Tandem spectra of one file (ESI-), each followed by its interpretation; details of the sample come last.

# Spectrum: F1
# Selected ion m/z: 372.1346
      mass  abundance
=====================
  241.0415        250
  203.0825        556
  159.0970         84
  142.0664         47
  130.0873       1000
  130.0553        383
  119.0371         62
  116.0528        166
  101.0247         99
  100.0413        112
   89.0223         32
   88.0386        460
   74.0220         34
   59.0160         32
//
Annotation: Fragments with one fitting formula: 101.0247 C4H5O3-, 100.0413 C4H6NO2-. RT 4.2 min.

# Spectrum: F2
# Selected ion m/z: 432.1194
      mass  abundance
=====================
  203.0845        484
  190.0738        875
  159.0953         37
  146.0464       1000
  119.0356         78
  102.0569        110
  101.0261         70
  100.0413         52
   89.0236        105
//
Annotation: Fragments with one fitting formula: 102.0569 C4H8NO2-, 100.0413 C4H6NO2-, 89.0236 C3H5O3-. RT 4.2 min.

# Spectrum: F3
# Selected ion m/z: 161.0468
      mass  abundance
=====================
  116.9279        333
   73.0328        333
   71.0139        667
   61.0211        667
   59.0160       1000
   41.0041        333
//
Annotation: Ion C6H9O5-, likely [M-H]- of C6H10O5; structure open. Some main peaks are unassigned, so the spectrum may be mixed. RT 4.2 min.

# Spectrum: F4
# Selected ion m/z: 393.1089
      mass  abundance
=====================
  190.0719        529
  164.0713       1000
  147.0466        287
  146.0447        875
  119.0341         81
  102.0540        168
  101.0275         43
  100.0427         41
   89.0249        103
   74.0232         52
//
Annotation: Fragments with one fitting formula: 89.0249 C3H5O3-. Candidate ion formulas, none certain: C13H21N4O8S-, score 0.15. RT 4.2 min.

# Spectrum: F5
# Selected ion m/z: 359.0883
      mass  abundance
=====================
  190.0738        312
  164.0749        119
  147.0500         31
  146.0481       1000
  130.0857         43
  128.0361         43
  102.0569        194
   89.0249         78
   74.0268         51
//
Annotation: Fragments with one fitting formula: 102.0569 C4H8NO2-, 89.0249 C3H5O3-. RT 4.2 min.

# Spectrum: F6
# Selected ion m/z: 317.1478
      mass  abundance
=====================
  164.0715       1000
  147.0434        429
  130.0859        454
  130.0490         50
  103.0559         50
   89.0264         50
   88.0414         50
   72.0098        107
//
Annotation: Fragments with one fitting formula: 103.0559 C8H7-, 88.0414 C3H6NO2-, 72.0098 C2H2NO2-. RT 4.2 min.

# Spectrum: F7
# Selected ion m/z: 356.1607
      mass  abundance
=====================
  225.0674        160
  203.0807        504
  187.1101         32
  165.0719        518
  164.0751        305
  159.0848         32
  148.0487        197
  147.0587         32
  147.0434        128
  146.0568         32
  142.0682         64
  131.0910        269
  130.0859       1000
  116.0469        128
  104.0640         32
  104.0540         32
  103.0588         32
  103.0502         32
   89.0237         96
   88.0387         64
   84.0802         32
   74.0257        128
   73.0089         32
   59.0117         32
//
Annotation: Fragments with one fitting formula: 89.0237 C3H5O3-, 74.0257 C2H4NO2-. RT 4.2 min.

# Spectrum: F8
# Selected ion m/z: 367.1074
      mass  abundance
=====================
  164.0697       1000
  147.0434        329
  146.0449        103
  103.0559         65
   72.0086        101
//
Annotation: Fragments with one fitting formula: 103.0559 C8H7-, 72.0086 C2H2NO2-. Candidate ion formulas, none certain: C15H19N4O5S-, score 0.20. RT 4.2 min.

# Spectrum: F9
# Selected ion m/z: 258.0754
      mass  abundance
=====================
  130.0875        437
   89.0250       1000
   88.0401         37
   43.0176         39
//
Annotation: Candidate ion formulas, none certain: C7H17NO7P-, score 0.51; C14H12NO4-, score 0.40. Assuming C7H17NO7P-: assigned ions: 130.0875 C6H12NO2-, 89.0250 C3H5O3-. RT 4.2 min.

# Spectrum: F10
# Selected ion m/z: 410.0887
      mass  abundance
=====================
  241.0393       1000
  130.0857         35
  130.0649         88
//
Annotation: Candidate ion formulas, none certain: C13H20N3O10S-, score 0.13. RT 4.2 min.

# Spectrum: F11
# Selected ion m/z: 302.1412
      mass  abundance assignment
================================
  131.0893         74
  130.0873       1000 C6H12NO2-
//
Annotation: Tentative composition C17H20NO4-. A better scan would help confirm this. RT 4.3 min.

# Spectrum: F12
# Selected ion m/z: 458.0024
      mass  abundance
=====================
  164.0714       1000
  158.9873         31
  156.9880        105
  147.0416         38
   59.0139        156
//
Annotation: Fragments with one fitting formula: 59.0139 C2H3O2-. RT 4.3 min.

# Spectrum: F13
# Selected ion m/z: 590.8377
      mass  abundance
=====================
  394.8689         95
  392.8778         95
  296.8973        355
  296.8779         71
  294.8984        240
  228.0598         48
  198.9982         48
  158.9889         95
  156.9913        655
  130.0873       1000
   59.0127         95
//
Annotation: Likely salt cluster ion: C5H9O19S2Na5K-. A better scan would help confirm this. RT 4.3 min.

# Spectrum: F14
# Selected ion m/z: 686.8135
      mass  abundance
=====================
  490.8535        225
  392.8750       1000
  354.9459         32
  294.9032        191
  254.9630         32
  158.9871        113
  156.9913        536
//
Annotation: Reads as inorganic or metal-containing ion. RT 4.3 min.

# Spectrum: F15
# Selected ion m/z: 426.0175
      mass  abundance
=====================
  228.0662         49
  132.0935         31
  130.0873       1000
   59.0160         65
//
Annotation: Candidate ion formulas, none certain: C18H14Cl2NO7-, score 0.15. RT 4.4 min.

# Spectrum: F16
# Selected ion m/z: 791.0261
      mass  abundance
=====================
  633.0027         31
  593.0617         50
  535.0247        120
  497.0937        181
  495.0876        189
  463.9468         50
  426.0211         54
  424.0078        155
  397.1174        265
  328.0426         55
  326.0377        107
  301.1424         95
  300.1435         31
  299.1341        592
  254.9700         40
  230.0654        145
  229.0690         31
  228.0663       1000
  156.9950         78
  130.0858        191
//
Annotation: Tentative composition C32H23O20S2-. RT 4.4 min.

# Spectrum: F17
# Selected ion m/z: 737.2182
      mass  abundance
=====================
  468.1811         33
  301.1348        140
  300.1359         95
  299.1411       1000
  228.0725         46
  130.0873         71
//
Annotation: Candidate ion formulas, none certain: C29H42N2O18P-, score 0.15. RT 4.4 min.

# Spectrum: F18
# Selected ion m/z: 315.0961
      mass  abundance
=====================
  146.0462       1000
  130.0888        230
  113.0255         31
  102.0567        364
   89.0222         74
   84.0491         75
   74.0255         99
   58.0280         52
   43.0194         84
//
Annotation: Tentative composition C10H19O11-. This ion alone may not settle the call. Some main peaks are unassigned, so the spectrum may be mixed. RT 4.4 min.

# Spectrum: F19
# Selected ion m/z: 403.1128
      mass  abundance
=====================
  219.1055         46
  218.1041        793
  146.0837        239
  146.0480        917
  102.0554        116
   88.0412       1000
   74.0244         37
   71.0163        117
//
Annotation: Fragments with one fitting formula: 102.0554 C4H8NO2-, 88.0412 C3H6NO2-. Candidate ion formulas, none certain: C23H19N2O3S-, score 0.45; C19H19N2O8-, score 0.09. RT 4.5 min.

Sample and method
Sample origin: Homo sapiens
Instrument: ABI Sciex 6600 TripleTOF
Study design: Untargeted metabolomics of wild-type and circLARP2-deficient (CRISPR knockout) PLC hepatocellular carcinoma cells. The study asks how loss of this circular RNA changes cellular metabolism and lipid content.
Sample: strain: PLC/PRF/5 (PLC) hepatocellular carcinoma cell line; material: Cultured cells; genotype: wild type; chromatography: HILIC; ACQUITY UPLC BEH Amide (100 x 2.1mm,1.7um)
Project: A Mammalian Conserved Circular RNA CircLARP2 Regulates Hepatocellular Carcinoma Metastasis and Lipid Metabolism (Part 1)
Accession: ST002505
